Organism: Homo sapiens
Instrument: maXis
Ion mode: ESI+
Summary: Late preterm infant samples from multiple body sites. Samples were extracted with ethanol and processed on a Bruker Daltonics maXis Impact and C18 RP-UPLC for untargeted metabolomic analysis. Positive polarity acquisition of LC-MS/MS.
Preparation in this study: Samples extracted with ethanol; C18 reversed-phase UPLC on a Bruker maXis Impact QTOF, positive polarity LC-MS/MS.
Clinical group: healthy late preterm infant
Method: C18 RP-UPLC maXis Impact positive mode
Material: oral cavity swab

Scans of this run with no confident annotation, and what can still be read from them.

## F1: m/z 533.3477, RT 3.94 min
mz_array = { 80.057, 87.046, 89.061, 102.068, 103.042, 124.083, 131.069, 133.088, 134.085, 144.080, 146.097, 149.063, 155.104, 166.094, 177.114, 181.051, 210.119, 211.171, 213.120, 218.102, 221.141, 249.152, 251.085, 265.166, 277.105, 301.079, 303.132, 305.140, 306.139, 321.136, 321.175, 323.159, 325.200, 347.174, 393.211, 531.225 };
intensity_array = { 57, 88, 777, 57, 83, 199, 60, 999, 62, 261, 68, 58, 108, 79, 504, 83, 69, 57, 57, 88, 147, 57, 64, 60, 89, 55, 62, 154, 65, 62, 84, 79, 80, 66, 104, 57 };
By mass alone: 89.061 C4H9O2+, 87.046 C4H7O2+. Commonly read as 89.061 (polyethylene glycol unit), though other structures fit. Formula: undetermined. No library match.

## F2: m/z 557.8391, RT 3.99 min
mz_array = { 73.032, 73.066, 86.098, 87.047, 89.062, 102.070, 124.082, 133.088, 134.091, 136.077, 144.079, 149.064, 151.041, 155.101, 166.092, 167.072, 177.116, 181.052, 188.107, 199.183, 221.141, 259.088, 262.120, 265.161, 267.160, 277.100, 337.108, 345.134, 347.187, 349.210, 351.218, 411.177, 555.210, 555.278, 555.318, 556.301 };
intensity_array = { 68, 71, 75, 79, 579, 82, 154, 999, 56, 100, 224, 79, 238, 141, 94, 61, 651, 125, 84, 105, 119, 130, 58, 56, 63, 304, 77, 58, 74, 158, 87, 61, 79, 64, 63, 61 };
By mass alone: 89.062 C4H9O2+, 86.098 C5H12N+. Commonly read as 89.062 (polyethylene glycol unit), though other structures fit. Formula: undetermined. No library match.

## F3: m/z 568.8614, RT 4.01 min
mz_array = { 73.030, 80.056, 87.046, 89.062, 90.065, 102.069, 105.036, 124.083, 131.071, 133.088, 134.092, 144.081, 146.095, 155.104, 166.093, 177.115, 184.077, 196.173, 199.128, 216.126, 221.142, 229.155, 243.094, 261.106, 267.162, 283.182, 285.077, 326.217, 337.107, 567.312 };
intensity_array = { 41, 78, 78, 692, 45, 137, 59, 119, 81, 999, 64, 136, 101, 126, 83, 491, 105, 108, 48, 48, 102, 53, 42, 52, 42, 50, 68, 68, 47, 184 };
By mass alone: 89.062 C4H9O2+, 87.046 C4H7O2+. Commonly read as 89.062 (polyethylene glycol unit), though other structures fit. Formula: undetermined. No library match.

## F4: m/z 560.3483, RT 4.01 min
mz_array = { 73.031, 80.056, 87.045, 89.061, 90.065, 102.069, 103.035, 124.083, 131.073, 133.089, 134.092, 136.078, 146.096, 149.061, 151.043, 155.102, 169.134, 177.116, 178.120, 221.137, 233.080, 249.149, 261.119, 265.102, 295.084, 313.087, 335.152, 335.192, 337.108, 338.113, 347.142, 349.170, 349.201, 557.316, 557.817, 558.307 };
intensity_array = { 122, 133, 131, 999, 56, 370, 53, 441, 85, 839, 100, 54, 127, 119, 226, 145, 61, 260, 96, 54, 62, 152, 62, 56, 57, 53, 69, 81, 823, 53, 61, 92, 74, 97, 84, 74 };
assignment = ["C3H5O2+", "", "C4H7O2+", "C4H9O2+", "", "", "", "", "", "", "", "", "", "C9H9O2+", "", "", "", "", "", "", "", "C15H21O3+", "", "C21H13+", "C14H15O7+", "", "", "", "", "", "", "", "", "", "", ""]
Ion formula probably C28H50NO10+. The call may need more than this one scan.

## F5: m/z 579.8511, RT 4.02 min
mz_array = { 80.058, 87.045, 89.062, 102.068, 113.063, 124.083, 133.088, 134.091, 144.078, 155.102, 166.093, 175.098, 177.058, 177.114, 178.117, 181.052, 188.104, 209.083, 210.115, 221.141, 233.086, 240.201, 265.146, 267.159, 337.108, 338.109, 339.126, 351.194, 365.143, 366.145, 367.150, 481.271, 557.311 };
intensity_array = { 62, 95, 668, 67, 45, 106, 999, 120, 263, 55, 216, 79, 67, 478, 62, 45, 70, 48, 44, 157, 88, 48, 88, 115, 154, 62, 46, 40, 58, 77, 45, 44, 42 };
By mass alone: 89.062 C4H9O2+, 87.045 C4H7O2+. Commonly read as 89.062 (polyethylene glycol unit), though other structures fit. Formula: undetermined. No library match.

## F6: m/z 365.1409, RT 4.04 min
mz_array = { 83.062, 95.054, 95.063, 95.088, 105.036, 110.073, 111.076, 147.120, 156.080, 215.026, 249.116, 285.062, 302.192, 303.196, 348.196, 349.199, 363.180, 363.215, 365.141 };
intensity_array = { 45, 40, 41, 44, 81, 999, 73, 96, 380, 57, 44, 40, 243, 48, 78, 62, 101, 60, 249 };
assignment = ["", "", "", "C7H11+", "C7H5O+", "", "", "", "", "", "C14H17O4+", "", "", "", "", "", "", "", "precursor"]
Ion formula probably C20H22NaO5+. A better scan would help confirm this.

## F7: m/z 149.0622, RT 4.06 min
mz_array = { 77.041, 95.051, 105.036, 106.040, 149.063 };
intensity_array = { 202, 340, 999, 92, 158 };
Formula candidates: C6H13O2S+ (88% of fragment height). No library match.

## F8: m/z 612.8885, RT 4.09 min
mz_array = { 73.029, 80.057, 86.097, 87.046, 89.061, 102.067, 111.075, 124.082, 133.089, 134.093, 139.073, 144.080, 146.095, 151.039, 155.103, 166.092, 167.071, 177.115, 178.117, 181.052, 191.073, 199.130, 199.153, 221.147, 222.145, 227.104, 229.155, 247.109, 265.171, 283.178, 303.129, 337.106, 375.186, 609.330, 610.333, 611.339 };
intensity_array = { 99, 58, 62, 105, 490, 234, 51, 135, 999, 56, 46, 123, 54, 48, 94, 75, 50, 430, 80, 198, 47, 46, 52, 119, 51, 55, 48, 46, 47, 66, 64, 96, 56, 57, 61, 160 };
By mass alone: 89.061 C4H9O2+, 87.046 C4H7O2+, 86.097 C5H12N+, 73.029 C3H5O2+. Commonly read as 89.061 (polyethylene glycol unit), though other structures fit. Formula: undetermined. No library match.

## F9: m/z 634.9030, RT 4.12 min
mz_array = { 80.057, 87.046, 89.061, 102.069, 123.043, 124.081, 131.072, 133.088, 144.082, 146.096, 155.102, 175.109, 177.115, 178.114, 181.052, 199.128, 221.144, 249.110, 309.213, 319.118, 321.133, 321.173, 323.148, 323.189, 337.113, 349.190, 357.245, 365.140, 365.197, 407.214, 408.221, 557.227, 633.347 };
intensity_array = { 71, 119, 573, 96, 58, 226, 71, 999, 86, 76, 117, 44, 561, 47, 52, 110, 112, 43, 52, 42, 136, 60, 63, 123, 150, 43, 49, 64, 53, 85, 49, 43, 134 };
By mass alone: 89.061 C4H9O2+, 87.046 C4H7O2+. Commonly read as 89.061 (polyethylene glycol unit), though other structures fit. Formula: undetermined. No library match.

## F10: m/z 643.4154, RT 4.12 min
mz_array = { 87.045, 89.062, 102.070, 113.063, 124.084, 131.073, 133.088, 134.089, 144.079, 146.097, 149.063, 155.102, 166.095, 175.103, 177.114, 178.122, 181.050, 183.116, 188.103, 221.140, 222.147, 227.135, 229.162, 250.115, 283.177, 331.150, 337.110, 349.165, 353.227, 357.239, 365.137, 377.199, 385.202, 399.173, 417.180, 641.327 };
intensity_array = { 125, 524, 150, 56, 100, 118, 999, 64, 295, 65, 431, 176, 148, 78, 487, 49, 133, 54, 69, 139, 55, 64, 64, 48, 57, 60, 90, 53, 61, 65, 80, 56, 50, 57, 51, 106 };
By mass alone: 89.062 C4H9O2+, 87.045 C4H7O2+. Commonly read as 89.062 (polyethylene glycol unit), though other structures fit. Formula: undetermined. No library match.

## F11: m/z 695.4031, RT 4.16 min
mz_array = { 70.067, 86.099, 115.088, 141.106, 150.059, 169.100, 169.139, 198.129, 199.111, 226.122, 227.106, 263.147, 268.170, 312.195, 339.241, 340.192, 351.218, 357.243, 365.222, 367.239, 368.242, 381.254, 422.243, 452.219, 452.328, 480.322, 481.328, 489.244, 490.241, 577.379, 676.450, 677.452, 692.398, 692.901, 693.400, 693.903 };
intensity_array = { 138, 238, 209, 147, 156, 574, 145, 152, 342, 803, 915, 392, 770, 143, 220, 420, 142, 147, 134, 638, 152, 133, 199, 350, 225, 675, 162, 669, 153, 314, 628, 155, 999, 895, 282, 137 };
By mass alone: 115.088 C5H11N2O+, 70.067 C4H8N+. Formula: undetermined. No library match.

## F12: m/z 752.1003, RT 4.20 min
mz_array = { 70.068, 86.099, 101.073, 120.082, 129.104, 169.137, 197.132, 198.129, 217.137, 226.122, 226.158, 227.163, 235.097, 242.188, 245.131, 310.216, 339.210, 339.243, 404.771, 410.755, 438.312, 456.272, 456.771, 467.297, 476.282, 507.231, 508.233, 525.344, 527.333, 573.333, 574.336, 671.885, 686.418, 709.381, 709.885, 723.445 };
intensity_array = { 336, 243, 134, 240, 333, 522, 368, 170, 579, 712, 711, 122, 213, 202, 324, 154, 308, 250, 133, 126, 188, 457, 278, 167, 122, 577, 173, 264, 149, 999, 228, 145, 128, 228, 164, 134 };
By mass alone: 101.073 C4H9N2O+, 86.099 C5H12N+. Commonly read as 86.099 (leucine or isoleucine immonium), though other structures fit. Formula: undetermined. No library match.

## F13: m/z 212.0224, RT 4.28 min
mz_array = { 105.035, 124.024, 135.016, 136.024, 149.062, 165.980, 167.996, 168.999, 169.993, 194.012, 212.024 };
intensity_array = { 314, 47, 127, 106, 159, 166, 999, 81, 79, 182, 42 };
assignment = ["C7H5O+", "C6H6NS+ (C3H4OS lost)", "", "C7H6NS+ from *c1nc2ccccc2s1", "", "C7H4NS2+ (C2H6O lost)", "C7H6NS2+ (C2H4O lost)", "", "", "C9H8NS2+ (H2O lost)", "precursor"]
Likely 2-(1,3-benzothiazol-2-ylsulfanyl)ethanol, OCCSc1nc2ccccc2s1 (C9H9NOS2, [M+H]+). Likely class: Benzothiazoles.
Possible structures for C9H9NOS2 [M+H]+ (probability): 2-(1,3-benzothiazol-2-ylsulfanyl)ethanol, OCCSc1nc2ccccc2s1: 0.71; 1-(1,3-benzothiazol-2-ylsulfanyl)ethanol, CC(O)Sc1nc2ccccc2s1: 0.03; 2-(2,1-benzothiazol-3-ylsulfanyl)ethanol, OCCSc1snc2ccccc12: 0.03; other: 0.23

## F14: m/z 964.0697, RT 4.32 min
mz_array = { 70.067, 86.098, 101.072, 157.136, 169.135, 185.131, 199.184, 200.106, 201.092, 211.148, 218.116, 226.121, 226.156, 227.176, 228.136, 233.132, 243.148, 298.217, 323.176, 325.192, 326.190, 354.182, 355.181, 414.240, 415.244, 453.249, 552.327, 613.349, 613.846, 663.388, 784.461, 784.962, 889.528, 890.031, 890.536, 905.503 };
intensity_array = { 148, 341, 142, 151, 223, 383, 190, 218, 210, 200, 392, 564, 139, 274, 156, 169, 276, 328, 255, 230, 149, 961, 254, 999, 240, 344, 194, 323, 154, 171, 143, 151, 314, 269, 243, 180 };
By mass alone: 101.072 C4H9N2O+, 86.098 C5H12N+, 70.067 C4H8N+. Commonly read as 86.098 (leucine or isoleucine immonium), though other structures fit. Formula: undetermined. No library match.

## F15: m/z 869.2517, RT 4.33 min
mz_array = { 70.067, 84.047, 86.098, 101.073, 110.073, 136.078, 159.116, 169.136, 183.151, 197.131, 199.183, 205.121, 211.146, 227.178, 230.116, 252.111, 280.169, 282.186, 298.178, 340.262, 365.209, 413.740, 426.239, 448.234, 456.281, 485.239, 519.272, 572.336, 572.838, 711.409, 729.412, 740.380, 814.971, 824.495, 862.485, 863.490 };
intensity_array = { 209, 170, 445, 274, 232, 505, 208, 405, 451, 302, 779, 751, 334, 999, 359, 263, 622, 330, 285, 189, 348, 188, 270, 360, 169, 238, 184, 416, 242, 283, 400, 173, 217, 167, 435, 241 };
By mass alone: 101.073 C4H9N2O+, 86.098 C5H12N+, 84.047 C4H6NO+, 70.067 C4H8N+. Commonly read as 86.098 (leucine or isoleucine immonium), 84.047 (glutamate or glutamine fragment), 70.067 (proline immonium), though other structures fit. Formula: undetermined. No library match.
